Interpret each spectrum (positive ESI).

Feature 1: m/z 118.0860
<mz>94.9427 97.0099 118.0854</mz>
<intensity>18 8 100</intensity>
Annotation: Composition C5H12NO2+; not identified further. A better scan would help confirm this. It comes off at 462 s.

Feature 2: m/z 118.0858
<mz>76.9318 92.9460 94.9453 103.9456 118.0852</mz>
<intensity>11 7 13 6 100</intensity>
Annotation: Ion formula probably C5H12NO2+. It comes off at 463 s.

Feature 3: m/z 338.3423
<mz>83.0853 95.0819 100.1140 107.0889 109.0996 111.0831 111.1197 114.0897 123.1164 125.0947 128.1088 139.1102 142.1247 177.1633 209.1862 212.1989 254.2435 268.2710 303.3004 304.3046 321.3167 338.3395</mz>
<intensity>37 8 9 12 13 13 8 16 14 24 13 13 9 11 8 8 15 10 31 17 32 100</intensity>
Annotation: Probably FA 22:1 amide, C22H43NO, as [M+H]+. It comes off at 472 s.

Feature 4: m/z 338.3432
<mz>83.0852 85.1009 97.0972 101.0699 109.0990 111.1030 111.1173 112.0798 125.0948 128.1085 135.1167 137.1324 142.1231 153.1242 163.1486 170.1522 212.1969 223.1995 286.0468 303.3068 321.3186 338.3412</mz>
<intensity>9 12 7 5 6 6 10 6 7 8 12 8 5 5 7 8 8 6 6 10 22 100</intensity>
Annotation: Ion formula probably C22H44NO+. It comes off at 472 s.

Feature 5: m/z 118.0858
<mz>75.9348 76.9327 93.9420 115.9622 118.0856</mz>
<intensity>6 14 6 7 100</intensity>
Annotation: Ion formula probably C5H12NO2+. It comes off at 435 s.

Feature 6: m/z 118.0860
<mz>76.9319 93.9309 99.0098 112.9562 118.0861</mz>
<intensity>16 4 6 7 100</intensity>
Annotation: Ion formula probably C5H12NO2+. It comes off at 455 s.

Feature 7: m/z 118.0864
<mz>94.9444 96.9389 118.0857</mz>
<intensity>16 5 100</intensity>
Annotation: Ion formula probably C5H12NO2+. A better scan would help confirm this. It comes off at 461 s.

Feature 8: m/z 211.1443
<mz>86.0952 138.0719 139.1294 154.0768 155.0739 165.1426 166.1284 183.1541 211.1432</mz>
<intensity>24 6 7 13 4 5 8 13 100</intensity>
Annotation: Likely formula C11H18N2O2 ([M+H]+, ion C11H19N2O2+). It comes off at 460 s.

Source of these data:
Source given for the study: Escherichia coli
Acquired on: maXis 4G
Medium: tryptic soy broth
Material: culture supernatant
Extract: solid-phase extraction, methanol eluate
Study: AMG Bloom Attack
